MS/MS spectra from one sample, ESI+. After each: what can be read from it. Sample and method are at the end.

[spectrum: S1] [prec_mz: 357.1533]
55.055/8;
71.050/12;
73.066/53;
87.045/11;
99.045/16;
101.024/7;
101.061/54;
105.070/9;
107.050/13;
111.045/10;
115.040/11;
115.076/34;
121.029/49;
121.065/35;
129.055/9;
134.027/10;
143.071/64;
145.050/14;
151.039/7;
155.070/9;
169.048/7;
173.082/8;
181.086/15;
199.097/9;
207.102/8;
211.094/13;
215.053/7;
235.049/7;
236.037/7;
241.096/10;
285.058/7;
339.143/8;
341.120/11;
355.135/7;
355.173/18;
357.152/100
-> Neutral losses: H2O to 339.143. By mass alone: 115.040 C5H7O3+, 111.045 C6H7O2+, 107.050 C7H7O+, 105.070 C8H9+, 101.061 C5H9O2+, 101.024 C4H5O3+, 99.045 C5H7O2+, 87.045 C4H7O2+, 73.066 C4H9O+, 71.050 C4H7O+, 55.055 C4H7+. Formula candidates: C11H26N4O7P+ (score 0.18, explains 92%); C15H26NaO8+ (score 0.09, explains 88%). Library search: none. Eluted at 5.1 min.

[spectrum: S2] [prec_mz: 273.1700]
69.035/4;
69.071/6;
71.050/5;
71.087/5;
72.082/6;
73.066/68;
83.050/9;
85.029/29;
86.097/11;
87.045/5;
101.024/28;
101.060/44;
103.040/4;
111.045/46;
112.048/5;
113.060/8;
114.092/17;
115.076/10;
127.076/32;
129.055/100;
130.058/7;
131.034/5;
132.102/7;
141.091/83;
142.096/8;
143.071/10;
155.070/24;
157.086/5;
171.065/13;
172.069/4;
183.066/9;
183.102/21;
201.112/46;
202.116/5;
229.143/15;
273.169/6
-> By mass alone: 101.060 C5H9O2+, 101.024 C4H5O3+, 86.097 C5H12N+, 85.029 C4H5O2+, 83.050 C5H7O+, 73.066 C4H9O+, 72.082 C4H10N+, 69.071 C5H9+. No confident formula. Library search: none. Eluted at 5.1 min.

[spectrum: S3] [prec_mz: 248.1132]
55.055/16 "C4H7+";
57.035/12 "C3H5O+";
69.035/16 "C4H5O+";
69.071/11 "C5H9+";
71.050/12 "C4H7O+";
72.082/10 "C4H10N+";
73.066/72 "C4H9O+";
75.045/13 "C3H7O2+";
76.040/40 "C2H6NO2+";
91.055/23 "C7H7+";
101.024/32 "C4H5O3+";
101.061/33 "C5H9O2+";
105.034/11 "C7H5O+";
113.060/12 "C6H9O2+";
115.076/76 "C6H11O2+";
117.055/15 "C5H9O3+";
120.081/76 "C8H10N+";
121.029/26 "C7H5O2+";
121.085/12;
129.055/19 "C6H9O3+";
130.051/14 "C5H8NO3+";
143.071/100;
146.060/22 "C9H8NO+";
148.076/32 "C9H10NO+";
149.024/10 "C8H5O3+ loss of C2H13NO3";
160.076/15;
173.081/11 "C8H13O4+ loss of C2H5NO2";
174.128/10;
175.061/18 "C7H11O5+ loss of C3H7NO";
176.071/17 "C10H10NO2+ loss of H8O4";
177.019/25;
190.051/15;
194.082/12 "C10H12NO3+ loss of 3 H2O";
204.066/16;
215.091/15;
246.132/11
-> Ion formula probably C10H18NO6+. Eluted at 5.1 min.

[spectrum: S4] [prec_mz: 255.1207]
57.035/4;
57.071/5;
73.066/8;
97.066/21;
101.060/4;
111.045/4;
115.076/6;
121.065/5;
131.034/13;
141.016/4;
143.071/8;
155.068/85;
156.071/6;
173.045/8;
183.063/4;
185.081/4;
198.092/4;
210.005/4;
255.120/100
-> By mass alone: 101.060 C5H9O2+, 97.066 C6H9O+, 73.066 C4H9O+, 57.071 C4H9+. No confident formula. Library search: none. Eluted at 5.1 min.

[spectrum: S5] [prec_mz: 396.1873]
57.035/5 "C3H5O+";
73.066/32 "C4H9O+";
101.024/5 "C4H5O3+";
101.060/34 "C5H9O2+";
103.040/16 "C4H7O3+";
107.050/7 "C7H7O+";
115.076/53 "C6H11O2+";
116.079/5;
117.055/38 "C5H9O3+";
129.055/5 "C6H9O3+";
143.071/100;
144.074/9;
145.050/10 "C6H9O4+";
171.102/6 "C9H15O3+";
173.081/7 "C8H13O4+";
175.061/12 "C7H11O5+";
183.066/5 "C9H11O4+";
201.076/5 "C9H13O5+";
219.087/5 "C9H15O6+";
343.139/8 "C16H23O8+ loss of 2 H2O + NH3";
352.156/4;
361.150/6 "C16H25O9+ loss of H2O + NH3"
-> Ion formula probably C16H30NO10+. Eluted at 5.2 min.

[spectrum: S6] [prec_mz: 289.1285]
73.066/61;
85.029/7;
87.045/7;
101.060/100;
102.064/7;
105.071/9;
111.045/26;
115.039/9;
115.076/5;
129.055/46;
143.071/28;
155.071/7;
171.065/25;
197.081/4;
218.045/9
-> Formula candidates: C13H21O7+ (score 0.77, explains 90%). If right, neutral C13H20O7, [M+H]+. If C13H21O7+: assigned ions: 197.081 C10H13O4+, 171.065 C8H11O4+, 155.071 C8H11O3+, 129.055 C6H9O3+, 115.076 C6H11O2+, 115.039 C5H7O3+, 111.045 C6H7O2+, 105.071 C8H9+, 101.060 C5H9O2+, 87.045 C4H7O2+, 85.029 C4H5O2+, 73.066 C4H9O+. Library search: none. Eluted at 5.2 min.

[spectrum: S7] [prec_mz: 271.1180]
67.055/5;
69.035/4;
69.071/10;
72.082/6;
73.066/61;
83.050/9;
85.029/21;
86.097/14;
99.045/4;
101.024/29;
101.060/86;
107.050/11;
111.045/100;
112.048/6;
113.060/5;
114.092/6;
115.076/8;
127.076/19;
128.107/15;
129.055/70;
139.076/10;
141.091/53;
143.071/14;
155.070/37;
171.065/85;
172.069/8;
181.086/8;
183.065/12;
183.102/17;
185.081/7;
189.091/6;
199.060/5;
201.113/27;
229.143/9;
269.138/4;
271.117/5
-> Neutral losses: C5H8O4 to 139.076. By mass alone: 101.060 C5H9O2+, 101.024 C4H5O3+, 86.097 C5H12N+, 85.029 C4H5O2+, 83.050 C5H7O+, 73.066 C4H9O+, 72.082 C4H10N+, 69.071 C5H9+, 67.055 C5H7+. No confident formula. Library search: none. Eluted at 5.2 min.

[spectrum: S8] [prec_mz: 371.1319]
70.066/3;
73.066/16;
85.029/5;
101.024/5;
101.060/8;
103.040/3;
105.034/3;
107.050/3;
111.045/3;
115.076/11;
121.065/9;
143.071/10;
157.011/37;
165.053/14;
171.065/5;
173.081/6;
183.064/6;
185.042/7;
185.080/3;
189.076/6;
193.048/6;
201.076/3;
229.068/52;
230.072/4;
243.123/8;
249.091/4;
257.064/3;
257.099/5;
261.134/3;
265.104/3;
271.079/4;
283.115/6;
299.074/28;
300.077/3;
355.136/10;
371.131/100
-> By mass alone: 107.050 C7H7O+, 103.040 C4H7O3+, 101.060 C5H9O2+, 101.024 C4H5O3+, 85.029 C4H5O2+, 73.066 C4H9O+, 70.066 C4H8N+. Formula candidates: C15H24NaO9+ (score 0.17, explains 100%). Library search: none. Eluted at 5.2 min.

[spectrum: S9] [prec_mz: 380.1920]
73.066/38 "C4H9O+";
85.029/12 "C4H5O2+";
101.024/7 "C4H5O3+";
101.060/28 "C5H9O2+";
103.040/6 "C4H7O3+";
107.050/8 "C7H7O+";
111.045/13 "C6H7O2+";
115.076/40 "C6H11O2+";
117.055/13 "C5H9O3+";
121.065/7 "C8H9O+";
129.055/22 "C6H9O3+";
131.035/5 "C5H7O4+";
131.070/5 "C6H11O3+";
139.076/10 "C8H11O2+";
141.091/8 "C8H13O2+";
143.071/100;
144.074/8;
145.050/12 "C6H9O4+";
145.086/5 "C7H13O3+";
157.086/9 "C8H13O3+";
169.047/38;
171.066/5 "C8H11O4+";
173.081/5 "C8H13O4+";
183.066/5 "C9H11O4+";
183.102/34 "C10H15O3+";
185.081/11 "C9H13O4+";
197.042/8;
201.076/6 "C9H13O5+";
201.113/29 "C10H17O4+";
203.091/15 "C9H15O5+";
204.076/20;
211.133/5 "C12H19O3+";
229.144/11 "C12H21O4+";
269.100/7;
273.097/8;
345.155/20 "C16H25O8+ loss of H2O + NH3"
-> Ion C16H30NO9+, likely [M+NH4]+ of C16H26O9; structure open. Eluted at 5.2 min.

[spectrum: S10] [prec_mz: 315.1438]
55.055/12 "C4H7+";
57.035/15 "C3H5O+";
69.071/16 "C5H9+";
71.050/35 "C4H7O+";
73.066/100 "C4H9O+";
83.050/16 "C5H7O+";
84.961/14;
85.029/39 "C4H5O2+";
86.097/29 "C5H12N+";
97.102/16 "C7H13+";
99.045/14 "C5H7O2+";
101.024/39 "C4H5O3+";
101.060/70 "C5H9O2+";
103.040/26 "C4H7O3+";
105.071/29 "C8H9+";
111.045/100 "C6H7O2+";
113.060/31 "C6H9O2+";
115.039/14 "C5H7O3+";
115.076/73 "C6H11O2+";
117.055/31 "C5H9O3+";
127.076/12 "C7H11O2+";
129.055/40 "C6H9O3+";
131.034/14;
139.076/14 "C8H11O2+";
143.071/98;
143.107/27 "C8H15O2+";
145.050/29;
156.175/78;
171.065/85 "C6H9N3O3+•";
173.081/17;
181.086/57 "C10H13O3+";
187.097/17;
251.126/25 "C12H17N3O3+•";
255.113/27 "C15H15N2O2+ loss of CH4N2O";
313.161/54;
315.142/30
-> Ion formula probably C16H19N4O3+. The call may need more than this one scan. Eluted at 5.2 min.
Possible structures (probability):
Glutaminyl-tryptophan, NC(=O)CCC(N)C(=O)NC(Cc1c[nH]c2ccccc12)C(=O)O as [M+H-H2O]+, p=0.10
NC1=NC(C(=O)NC(Cc2c[nH]c3ccccc23)C(=O)O)CC1 as [M+H]+ (in silico), p=0.07
not listed, p=0.83

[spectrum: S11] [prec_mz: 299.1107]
69.071/1 "C5H9+";
73.066/3 "C4H9O+";
86.097/1;
101.061/3 "C5H9O2+";
115.040/1 "C5H7O3+";
115.076/1 "C6H11O2+";
121.066/2 "C8H9O+";
123.081/1 "C8H11O+";
129.092/2 "C7H13O2+";
135.081/28 "C9H11O+";
136.084/3;
143.071/1;
153.055/1 "C8H9O3+";
155.070/2 "C8H11O3+";
157.047/4 "C5H10NaO4+";
163.075/12 "C10H11O2+";
164.079/1;
183.063/1 "C7H12NaO4+";
191.071/28 "C11H11O3+";
192.074/4;
199.058/4 "C7H12NaO5+";
209.081/5 "C11H13O4+ loss of CH7NaO3";
263.128/6;
299.111/100 "C12H20NaO7+ (precursor)"
-> Ion C12H20NaO7+, likely [M+Na]+ of C12H20O7; structure open. Another ion of the same compound would help confirm this. Eluted at 5.2 min.

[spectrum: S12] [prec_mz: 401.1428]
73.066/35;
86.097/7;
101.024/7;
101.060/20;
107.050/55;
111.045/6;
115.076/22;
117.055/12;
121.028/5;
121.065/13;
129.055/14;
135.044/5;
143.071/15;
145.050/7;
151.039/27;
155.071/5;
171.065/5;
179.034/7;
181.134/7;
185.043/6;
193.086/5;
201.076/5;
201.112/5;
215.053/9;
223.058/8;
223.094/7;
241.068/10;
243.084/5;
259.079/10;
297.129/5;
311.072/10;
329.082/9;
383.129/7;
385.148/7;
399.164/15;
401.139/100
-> By mass alone: 117.055 C5H9O3+, 101.060 C5H9O2+, 101.024 C4H5O3+, 86.097 C5H12N+, 73.066 C4H9O+. No confident formula. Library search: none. Eluted at 5.2 min.

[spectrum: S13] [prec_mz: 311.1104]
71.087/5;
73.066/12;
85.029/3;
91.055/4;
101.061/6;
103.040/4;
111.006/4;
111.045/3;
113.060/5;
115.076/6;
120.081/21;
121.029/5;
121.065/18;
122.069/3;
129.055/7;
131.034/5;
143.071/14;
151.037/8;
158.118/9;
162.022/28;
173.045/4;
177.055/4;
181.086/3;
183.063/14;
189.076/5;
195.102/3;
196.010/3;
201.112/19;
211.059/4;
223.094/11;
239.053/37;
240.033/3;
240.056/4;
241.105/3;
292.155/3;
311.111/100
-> By mass alone: 120.081 C8H10N+, 111.045 C6H7O2+, 103.040 C4H7O3+, 101.061 C5H9O2+, 91.055 C7H7+, 85.029 C4H5O2+, 73.066 C4H9O+, 71.087 C5H11+. No confident formula. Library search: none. Eluted at 5.2 min.

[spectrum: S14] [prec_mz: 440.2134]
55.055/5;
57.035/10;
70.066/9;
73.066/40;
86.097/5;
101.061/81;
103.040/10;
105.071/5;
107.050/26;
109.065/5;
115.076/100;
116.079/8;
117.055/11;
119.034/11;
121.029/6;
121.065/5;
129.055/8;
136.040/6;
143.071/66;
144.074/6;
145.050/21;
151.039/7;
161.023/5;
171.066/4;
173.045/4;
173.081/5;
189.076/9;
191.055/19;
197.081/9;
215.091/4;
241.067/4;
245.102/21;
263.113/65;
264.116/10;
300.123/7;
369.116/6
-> Formula candidates: C18H34NO11+ (score 0.55, explains 91%). If C18H34NO11+: peaks explained: 263.113 C11H19O7+, 245.102 C11H17O6+, 215.091 C10H15O5+, 197.081 C10H13O4+, 191.055 C7H11O6+, 189.076 C8H13O5+, 173.081 C8H13O4+, 173.045 C7H9O5+, 171.066 C8H11O4+, 161.023 C9H5O3+, 151.039 C8H7O3+, 145.050 C6H9O4+, 129.055 C6H9O3+, 121.065 C8H9O+, 121.029 C7H5O2+, 119.034 C4H7O4+, 117.055 C5H9O3+, 115.076 C6H11O2+, 109.065 C7H9O+, 107.050 C7H7O+, 105.071 C8H9+, 103.040 C4H7O3+, 101.061 C5H9O2+, 73.066 C4H9O+, 57.035 C3H5O+, 55.055 C4H7+. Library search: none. Eluted at 5.2 min.

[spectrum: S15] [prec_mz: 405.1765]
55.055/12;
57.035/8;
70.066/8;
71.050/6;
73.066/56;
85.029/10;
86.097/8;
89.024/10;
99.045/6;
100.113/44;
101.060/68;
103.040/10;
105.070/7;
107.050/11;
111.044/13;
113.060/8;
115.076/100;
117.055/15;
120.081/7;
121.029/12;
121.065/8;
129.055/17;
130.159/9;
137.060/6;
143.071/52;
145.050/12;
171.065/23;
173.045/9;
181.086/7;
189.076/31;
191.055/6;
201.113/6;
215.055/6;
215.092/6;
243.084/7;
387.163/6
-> Formula candidates: C19H25N4O6+ (score 0.55, explains 100%). If right, neutral C19H24N4O6, [M+H]+. If C19H25N4O6+: fragments: 215.092 C10H15O5+, 201.113 C10H17O4+, 191.055 C7H11O6+, 189.076 C8H13O5+, 181.086 C10H13O3+, 173.045 C7H9O5+, 171.065 C8H11O4+, 145.050 C6H9O4+, 137.060 C8H9O2+, 129.055 C6H9O3+, 121.065 C8H9O+, 121.029 C7H5O2+, 120.081 C8H10N+, 117.055 C5H9O3+, 115.076 C6H11O2+, 113.060 C6H9O2+, 111.044 C6H7O2+, 107.050 C7H7O+, 105.070 C8H9+, 103.040 C4H7O3+, 101.060 C5H9O2+, 100.113 C6H14N+, 99.045 C5H7O2+, 89.024 C3H5O3+, 86.097 C5H12N+, 85.029 C4H5O2+, 73.066 C4H9O+, 71.050 C4H7O+, 70.066 C4H8N+, 57.035 C3H5O+, 55.055 C4H7+. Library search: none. Eluted at 5.2 min.

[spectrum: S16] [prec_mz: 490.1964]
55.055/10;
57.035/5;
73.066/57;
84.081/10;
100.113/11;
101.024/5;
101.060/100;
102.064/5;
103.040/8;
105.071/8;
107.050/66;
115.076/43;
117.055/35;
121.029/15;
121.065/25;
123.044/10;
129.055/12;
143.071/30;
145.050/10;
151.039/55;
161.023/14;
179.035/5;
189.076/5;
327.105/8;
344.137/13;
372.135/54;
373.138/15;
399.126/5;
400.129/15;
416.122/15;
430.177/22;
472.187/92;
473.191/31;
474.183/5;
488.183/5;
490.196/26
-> Neutral losses: H2O to 472.187, C2H4O2 to 430.177. By mass alone: 117.055 C5H9O3+, 105.071 C8H9+, 103.040 C4H7O3+, 101.060 C5H9O2+, 100.113 C6H14N+, 84.081 C5H10N+, 73.066 C4H9O+, 55.055 C4H7+. No confident formula. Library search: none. Eluted at 5.2 min.

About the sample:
Species: Fusarium fujikuroi
Instrument: Q Exactive
Material: culture extract
Medium: high-nitrogen ICI medium (60 mM NH4NO3)
Treatment: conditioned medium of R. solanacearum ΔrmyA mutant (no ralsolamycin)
Dataset: Fusarium
